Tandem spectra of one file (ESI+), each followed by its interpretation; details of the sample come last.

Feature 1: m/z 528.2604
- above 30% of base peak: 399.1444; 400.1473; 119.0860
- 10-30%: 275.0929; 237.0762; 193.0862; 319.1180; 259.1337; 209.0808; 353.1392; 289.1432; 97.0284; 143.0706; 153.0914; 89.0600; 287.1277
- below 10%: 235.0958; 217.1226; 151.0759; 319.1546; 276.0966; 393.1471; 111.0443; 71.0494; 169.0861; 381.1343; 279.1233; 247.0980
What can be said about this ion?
C29H38NO8+; most likely C29H34O8 as [M+NH4]+. No structure assigned. This scan alone may not settle the call. Elutes at 5.7 min.
Peak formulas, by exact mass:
- 71.0494 C4H7O+
- 97.0284 C5H5O2+
- 111.0443 C6H7O2+
- 119.0860 C9H11+
- 143.0706 C7H11O3+
- 151.0759 C9H11O2+
- 153.0914 C9H13O2+
- 169.0861 C9H13O3+
- 193.0862 C11H13O3+
- 209.0808 C11H13O4+
- 217.1226 C14H17O2+
- 237.0762 C12H13O5+
- 247.0980 C14H15O4+
- 259.1337 C16H19O3+
- 275.0929 C15H15O5+
- 279.1233 C15H19O5+
- 287.1277 C17H19O4+
- 289.1432 C17H21O4+
- 319.1180 C17H19O6+
- 319.1546 C18H23O5+
- 353.1392 C21H21O5+ loss of C8H17NO3
- 381.1343 C22H21O6+ loss of C7H17NO2
- 399.1444 C22H23O7+ loss of C7H15NO

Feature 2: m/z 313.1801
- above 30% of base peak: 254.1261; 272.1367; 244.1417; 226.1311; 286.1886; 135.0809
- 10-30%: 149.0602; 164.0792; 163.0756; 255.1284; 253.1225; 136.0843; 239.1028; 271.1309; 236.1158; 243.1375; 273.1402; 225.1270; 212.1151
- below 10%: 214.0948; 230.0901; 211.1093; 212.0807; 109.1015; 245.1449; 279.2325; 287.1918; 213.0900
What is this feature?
Ion formula C20H25O3+; adduct and structure open. This scan alone may not settle the call. Some main peaks are unassigned, so the spectrum may be mixed. Elutes at 5.7 min.

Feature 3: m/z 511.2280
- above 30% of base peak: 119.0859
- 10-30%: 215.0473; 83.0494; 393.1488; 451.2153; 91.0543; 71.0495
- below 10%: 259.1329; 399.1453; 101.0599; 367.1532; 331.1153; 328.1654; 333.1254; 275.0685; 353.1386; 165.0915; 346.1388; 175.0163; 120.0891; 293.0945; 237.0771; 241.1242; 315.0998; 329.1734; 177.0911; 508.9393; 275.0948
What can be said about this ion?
Best ion formula, uncertain: C29H36O6P+. This scan alone may not settle the call. Elutes at 5.7 min.
Peak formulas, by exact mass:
- 71.0495 C4H7O+
- 83.0494 C5H7O+
- 91.0543 C7H7+
- 101.0599 C5H9O2+
- 119.0859 C9H11+
- 165.0915 C10H13O2+
- 175.0163 C6H8O4P+
- 215.0473 C9H12O4P+
- 259.1329 C16H19O3+
- 275.0685 C11H16O6P+
- 293.0945 C15H18O4P+
- 333.1254 C18H22O4P+ loss of C11H14O2

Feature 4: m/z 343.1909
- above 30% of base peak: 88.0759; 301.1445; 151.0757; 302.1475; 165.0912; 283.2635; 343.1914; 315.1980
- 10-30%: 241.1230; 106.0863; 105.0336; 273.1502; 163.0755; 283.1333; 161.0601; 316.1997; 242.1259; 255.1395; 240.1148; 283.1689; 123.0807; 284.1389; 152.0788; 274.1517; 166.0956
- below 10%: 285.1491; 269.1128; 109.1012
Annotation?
C21H27O4+; most likely C21H26O4 as [M+H]+. No structure assigned. Elutes at 5.8 min.
Peak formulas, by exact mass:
- 105.0336 C7H5O+
- 109.1012 C8H13+
- 151.0757 C9H11O2+ loss of C12H16O2
- 161.0601 C10H9O2+ loss of C11H18O2
- 163.0755 C10H11O2+ loss of C11H16O2
- 165.0912 C10H13O2+ loss of C11H14O2
- 240.1148 C16H16O2+•
- 241.1230 C16H17O2+ loss of C5H10O2
- 255.1395 C17H19O2+ loss of C4H8O2
- 273.1502 C17H21O3+ loss of C4H6O
- 283.1333 C18H19O3+ loss of C3H8O
- 283.1689 C19H23O2+ loss of C2H4O2
- 285.1491 C18H21O3+ loss of C3H6O
- 301.1445 C18H21O4+ loss of C3H6
- 343.1914 C21H27O4+ (precursor)

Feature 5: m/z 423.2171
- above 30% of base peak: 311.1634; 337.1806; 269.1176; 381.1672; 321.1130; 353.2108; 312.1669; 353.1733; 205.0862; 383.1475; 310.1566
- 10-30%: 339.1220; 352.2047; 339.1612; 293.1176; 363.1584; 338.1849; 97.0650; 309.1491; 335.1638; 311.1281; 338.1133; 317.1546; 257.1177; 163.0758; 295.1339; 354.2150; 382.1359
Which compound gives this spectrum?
Best ion formula, uncertain: C26H31O5+. Elutes at 5.9 min.
Peak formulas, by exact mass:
- 97.0650 C6H9O+
- 163.0758 C10H11O2+
- 205.0862 C12H13O3+
- 257.1177 C16H17O3+ loss of C10H14O2
- 269.1176 C17H17O3+ loss of C9H14O2
- 293.1176 C19H17O3+ loss of C7H14O2
- 295.1339 C19H19O3+ loss of C7H12O2
- 309.1491 C20H21O3+ loss of C6H10O2
- 310.1566 C20H22O3+•
- 311.1281 C19H19O4+ loss of C7H12O
- 317.1546 C22H21O2+ loss of C4H10O3
- 321.1130 C20H17O4+ loss of C6H14O
- 335.1638 C22H23O3+ loss of C4H8O2
- 337.1806 C22H25O3+ loss of C4H6O2
- 339.1612 C21H23O4+ loss of C5H8O
- 352.2047 C23H28O3+•
- 353.2108 C23H29O3+ loss of C3H2O2
- 363.1584 C23H23O4+ loss of C3H8O

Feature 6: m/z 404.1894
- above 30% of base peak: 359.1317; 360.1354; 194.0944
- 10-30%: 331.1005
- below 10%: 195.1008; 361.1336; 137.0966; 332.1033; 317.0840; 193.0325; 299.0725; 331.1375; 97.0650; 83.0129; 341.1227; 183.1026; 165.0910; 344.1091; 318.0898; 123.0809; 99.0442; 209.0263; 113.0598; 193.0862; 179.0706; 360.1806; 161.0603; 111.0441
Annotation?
Losses from the precursor: C2H7N to 359.1317. By mass alone: 137.0966 C9H13O+. Elutes at 6.0 min.

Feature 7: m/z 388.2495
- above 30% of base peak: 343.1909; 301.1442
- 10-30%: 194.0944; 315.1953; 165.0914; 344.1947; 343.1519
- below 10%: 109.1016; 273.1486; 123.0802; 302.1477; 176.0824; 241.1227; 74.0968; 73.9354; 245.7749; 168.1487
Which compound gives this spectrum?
Losses from the precursor: C2H7N to 343.1909. Candidate ion formulas, none certain: C23H34NO4+ 0.78. Assuming C23H34NO4+: assigned ions: 343.1909 C21H27O4+, 315.1953 C20H27O3+, 301.1442 C18H21O4+, 273.1486 C17H21O3+, 241.1227 C16H17O2+, 165.0914 C10H13O2+, 109.1016 C8H13+, 74.0968 C4H12N+. Elutes at 5.8 min.

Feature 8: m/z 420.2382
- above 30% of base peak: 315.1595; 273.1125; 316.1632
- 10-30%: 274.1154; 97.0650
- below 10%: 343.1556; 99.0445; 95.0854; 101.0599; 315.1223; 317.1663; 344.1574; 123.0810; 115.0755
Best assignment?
By mass alone: 99.0445 C5H7O2+, 97.0650 C6H9O+, 95.0854 C7H11+. Elutes at 5.7 min.

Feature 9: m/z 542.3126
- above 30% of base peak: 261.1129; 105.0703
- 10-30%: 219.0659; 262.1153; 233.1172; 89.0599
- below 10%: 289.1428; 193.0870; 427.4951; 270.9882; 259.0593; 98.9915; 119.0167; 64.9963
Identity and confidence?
By mass alone: 105.0703 C8H9+, 89.0599 C4H9O2+. Elutes at 5.9 min.

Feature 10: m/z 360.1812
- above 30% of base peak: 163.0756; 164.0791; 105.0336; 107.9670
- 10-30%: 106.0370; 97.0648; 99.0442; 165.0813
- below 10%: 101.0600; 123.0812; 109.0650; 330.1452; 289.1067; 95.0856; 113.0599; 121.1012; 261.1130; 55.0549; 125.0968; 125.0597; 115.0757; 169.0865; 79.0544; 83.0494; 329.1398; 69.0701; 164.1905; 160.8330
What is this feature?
Likely Di(propylene glycol) dibenzoate, CC(COCC(C)OC(=O)c1ccccc1)OC(=O)c1ccccc1 or a close isomer (C20H22O5, [M+NH4]+). Elutes at 6.0 min.
Possible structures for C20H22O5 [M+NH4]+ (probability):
- Di(propylene glycol) dibenzoate, CC(COCC(C)OC(=O)c1ccccc1)OC(=O)c1ccccc1 (0.30)
- 2-(2-benzoyloxypropoxy)propyl benzoate, CC(COC(=O)c1ccccc1)OCC(C)OC(=O)c1ccccc1 (0.14)
- 2-(1-benzoyloxypropan-2-yloxy)propyl benzoate, CC(COC(=O)c1ccccc1)OC(C)COC(=O)c1ccccc1 (0.05)
- 3-(3-benzoyloxypropoxy)propyl benzoate, O=C(OCCCOCCCOC(=O)c1ccccc1)c1ccccc1 (0.04)
- none of these (0.47)
Peak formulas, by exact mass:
- 55.0549 C4H7+
- 95.0856 C7H11+
- 97.0648 C6H9O+
- 99.0442 C5H7O2+
- 101.0600 C5H9O2+
- 105.0336 C7H5O+
- 109.0650 C7H9O+
- 113.0599 C6H9O2+
- 115.0757 C6H11O2+
- 121.1012 C9H13+
- 125.0597 C7H9O2+
- 125.0968 C8H13O+
- 163.0756 C10H11O2+ loss of C10H15NO3
- 169.0865 C9H13O3+ loss of C11H13NO2
- 261.1130 C15H17O4+ loss of C5H9NO
- 289.1067 C16H17O5+ loss of C4H9N

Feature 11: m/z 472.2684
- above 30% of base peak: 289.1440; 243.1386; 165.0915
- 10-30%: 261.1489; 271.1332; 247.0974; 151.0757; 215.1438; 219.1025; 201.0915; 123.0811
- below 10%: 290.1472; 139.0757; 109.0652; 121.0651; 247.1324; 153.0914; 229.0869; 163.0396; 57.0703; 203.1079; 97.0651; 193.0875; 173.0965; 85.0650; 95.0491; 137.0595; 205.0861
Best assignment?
C27H38NO6+; most likely C27H34O6 as [M+NH4]+. No structure assigned. Elutes at 5.8 min.
Peak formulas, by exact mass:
- 57.0703 C4H9+
- 85.0650 C5H9O+
- 95.0491 C6H7O+
- 97.0651 C6H9O+
- 109.0652 C7H9O+
- 121.0651 C8H9O+
- 137.0595 C8H9O2+
- 139.0757 C8H11O2+
- 151.0757 C9H11O2+
- 153.0914 C9H13O2+
- 163.0396 C9H7O3+
- 165.0915 C10H13O2+
- 173.0965 C12H13O+
- 201.0915 C13H13O2+
- 203.1079 C13H15O2+
- 205.0861 C12H13O3+
- 215.1438 C15H19O+
- 219.1025 C13H15O3+
- 229.0869 C14H13O3+
- 243.1386 C16H19O2+
- 247.0974 C14H15O4+
- 261.1489 C16H21O3+
- 271.1332 C17H19O3+
- 289.1440 C17H21O4+ loss of C10H17NO2

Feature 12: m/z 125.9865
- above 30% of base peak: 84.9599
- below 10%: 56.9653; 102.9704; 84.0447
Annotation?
Probably not a sample metabolite as such: calcium adduct ion, CaC3H4NO2+. Elutes at 6.0 min.

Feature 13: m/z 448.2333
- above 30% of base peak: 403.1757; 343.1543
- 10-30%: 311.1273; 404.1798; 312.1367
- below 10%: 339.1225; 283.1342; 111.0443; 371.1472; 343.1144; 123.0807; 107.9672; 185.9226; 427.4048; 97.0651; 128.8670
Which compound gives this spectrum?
Losses from the precursor: C2H7N to 403.1757. By mass alone: 111.0443 C6H7O2+, 97.0651 C6H9O+. Candidate ion formulas, none certain: C22H35NNaO7+ 0.09. Elutes at 5.9 min.

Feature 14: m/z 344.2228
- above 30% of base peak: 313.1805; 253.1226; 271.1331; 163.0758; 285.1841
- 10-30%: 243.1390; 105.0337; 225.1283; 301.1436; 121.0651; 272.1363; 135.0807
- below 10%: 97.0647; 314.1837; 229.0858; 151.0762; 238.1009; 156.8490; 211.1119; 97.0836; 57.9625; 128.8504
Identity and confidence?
Best ion formula, uncertain: C21H30NO3+. Elutes at 5.7 min.
Peak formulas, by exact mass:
- 97.0647 C6H9O+
- 105.0337 C7H5O+
- 121.0651 C8H9O+
- 135.0807 C9H11O+
- 151.0762 C9H11O2+ loss of C12H19NO
- 163.0758 C10H11O2+ loss of C11H19NO
- 211.1119 C15H15O+ loss of C6H15NO2
- 225.1283 C16H17O+ loss of C5H13NO2
- 229.0858 C14H13O3+ loss of C7H17N
- 243.1390 C16H19O2+ loss of C5H11NO
- 271.1331 C17H19O3+ loss of C4H11N
- 313.1805 C20H25O3+ loss of CH5N

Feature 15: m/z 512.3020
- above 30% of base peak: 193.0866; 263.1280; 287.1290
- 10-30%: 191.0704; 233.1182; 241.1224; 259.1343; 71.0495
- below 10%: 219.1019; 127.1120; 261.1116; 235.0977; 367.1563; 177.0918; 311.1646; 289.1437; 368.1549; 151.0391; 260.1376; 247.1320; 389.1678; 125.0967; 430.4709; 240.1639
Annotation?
Best ion formula, uncertain: C30H42NO6+. This scan alone may not settle the call. Elutes at 5.8 min.
Peak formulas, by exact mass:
- 71.0495 C4H7O+
- 125.0967 C8H13O+
- 127.1120 C8H15O+
- 151.0391 C8H7O3+
- 177.0918 C11H13O2+
- 191.0704 C11H11O3+
- 193.0866 C11H13O3+
- 219.1019 C13H15O3+
- 233.1182 C14H17O3+
- 235.0977 C13H15O4+
- 241.1224 C16H17O2+
- 259.1343 C16H19O3+
- 263.1280 C15H19O4+
- 287.1290 C17H19O4+
- 289.1437 C17H21O4+
- 311.1646 C20H23O3+
- 367.1563 C22H23O5+ loss of C8H19NO

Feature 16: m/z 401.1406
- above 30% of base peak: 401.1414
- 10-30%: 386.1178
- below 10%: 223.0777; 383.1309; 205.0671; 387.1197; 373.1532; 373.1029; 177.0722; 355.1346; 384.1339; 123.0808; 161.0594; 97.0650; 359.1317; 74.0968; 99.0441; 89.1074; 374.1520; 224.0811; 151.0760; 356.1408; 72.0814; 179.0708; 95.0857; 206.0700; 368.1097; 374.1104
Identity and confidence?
Losses from the precursor: H2O to 383.1309, C2H2O to 359.1317, CH2O2 to 355.1346. By mass alone: 99.0441 C5H7O2+, 97.0650 C6H9O+, 95.0857 C7H11+, 89.1074 C4H13N2+, 74.0968 C4H12N+, 72.0814 C4H10N+. Elutes at 5.7 min.

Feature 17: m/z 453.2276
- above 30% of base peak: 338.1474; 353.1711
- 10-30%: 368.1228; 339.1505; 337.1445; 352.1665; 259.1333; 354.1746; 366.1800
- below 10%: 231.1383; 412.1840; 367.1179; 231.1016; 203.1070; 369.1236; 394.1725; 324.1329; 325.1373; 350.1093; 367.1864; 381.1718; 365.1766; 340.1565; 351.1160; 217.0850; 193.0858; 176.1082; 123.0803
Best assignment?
Best ion formula, uncertain: C27H33O6+. This scan alone may not settle the call. Some main peaks are unassigned, so the spectrum may be mixed. Elutes at 5.8 min.

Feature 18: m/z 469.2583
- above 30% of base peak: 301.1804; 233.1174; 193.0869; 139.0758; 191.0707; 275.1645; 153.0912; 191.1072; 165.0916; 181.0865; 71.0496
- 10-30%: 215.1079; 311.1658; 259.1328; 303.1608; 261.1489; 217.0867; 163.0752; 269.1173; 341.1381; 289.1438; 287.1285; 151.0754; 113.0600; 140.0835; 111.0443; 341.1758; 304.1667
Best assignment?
C28H37O6+; most likely C28H36O6 as [M+H]+. No structure assigned. This scan alone may not settle the call. Elutes at 5.8 min.
Peak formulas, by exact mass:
- 71.0496 C4H7O+
- 111.0443 C6H7O2+
- 113.0600 C6H9O2+
- 139.0758 C8H11O2+
- 151.0754 C9H11O2+
- 153.0912 C9H13O2+
- 163.0752 C10H11O2+
- 165.0916 C10H13O2+
- 181.0865 C10H13O3+
- 191.0707 C11H11O3+
- 191.1072 C12H15O2+
- 193.0869 C11H13O3+
- 215.1079 C14H15O2+
- 217.0867 C13H13O3+
- 233.1174 C14H17O3+
- 259.1328 C16H19O3+
- 261.1489 C16H21O3+
- 269.1173 C17H17O3+
- 275.1645 C17H23O3+ loss of C11H14O3
- 287.1285 C17H19O4+ loss of C11H18O2
- 289.1438 C17H21O4+ loss of C11H16O2
- 301.1804 C19H25O3+ loss of C9H12O3
- 303.1608 C18H23O4+ loss of C10H14O2
- 304.1667 C18H24O4+•
- 311.1658 C20H23O3+ loss of C8H14O3
- 341.1381 C20H21O5+ loss of C8H16O
- 341.1758 C21H25O4+ loss of C7H12O2

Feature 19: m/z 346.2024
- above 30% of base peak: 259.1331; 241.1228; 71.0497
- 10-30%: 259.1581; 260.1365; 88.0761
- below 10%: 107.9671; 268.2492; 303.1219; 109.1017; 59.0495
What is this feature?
Best ion formula, uncertain: C20H28NO4+. Elutes at 5.7 min.
Possible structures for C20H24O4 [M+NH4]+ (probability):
- (4-butanoyloxy-2,3-dimethylnaphthalen-1-yl) butanoate, CCCC(=O)Oc1c(C)c(C)c(OC(=O)CCC)c2ccccc12 (0.07)
- Cc1c(C)c(OC(=O)C(C)C)c2ccccc2c1OC(=O)C(C)C (0.06)
- CCc1cc(OC(=O)C(C)C)c2ccccc2c1OC(=O)C(C)C (0.03)
- none of these (0.84)
Peak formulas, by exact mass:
- 59.0495 C3H7O+
- 71.0497 C4H7O+
- 109.1017 C8H13+
- 241.1228 C16H17O2+ loss of C4H11NO2
- 259.1331 C16H19O3+ loss of C4H9NO
- 259.1581 C16H21NO2+•

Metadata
Species: Homo sapiens
MS platform: Q Exactive
Study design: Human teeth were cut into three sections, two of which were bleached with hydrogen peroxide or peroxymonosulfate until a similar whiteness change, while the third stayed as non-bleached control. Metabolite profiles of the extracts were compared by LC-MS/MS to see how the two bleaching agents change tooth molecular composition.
Treatment: peroxymonosulfate bleaching
Method: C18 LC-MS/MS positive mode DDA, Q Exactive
Material: tooth crown (enamel and dentin)
Study: phase 3 300 human teeth samples
Keywords: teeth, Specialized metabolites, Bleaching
